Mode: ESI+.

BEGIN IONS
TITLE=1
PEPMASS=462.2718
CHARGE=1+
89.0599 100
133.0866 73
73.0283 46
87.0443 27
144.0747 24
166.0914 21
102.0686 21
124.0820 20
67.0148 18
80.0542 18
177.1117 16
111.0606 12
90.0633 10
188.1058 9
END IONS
No confident match or formula. tR 12.7 min.

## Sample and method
Organism or sample type: Mus musculus
Acquired on: 6545 Q-TOF LC/MS
Study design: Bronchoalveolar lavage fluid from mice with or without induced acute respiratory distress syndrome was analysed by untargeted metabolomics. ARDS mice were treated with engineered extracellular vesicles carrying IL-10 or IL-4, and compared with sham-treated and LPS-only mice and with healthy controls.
Run details: treatment: IL-10 engineered extracellular vesicles; material: bronchoalveolar lavage fluid; extract: chloroform-methanol-water (1:3:1); health: ARDS (acute respiratory distress syndrome); latitude and longitude as deposited: 40.00 N, 83.02 W
Title: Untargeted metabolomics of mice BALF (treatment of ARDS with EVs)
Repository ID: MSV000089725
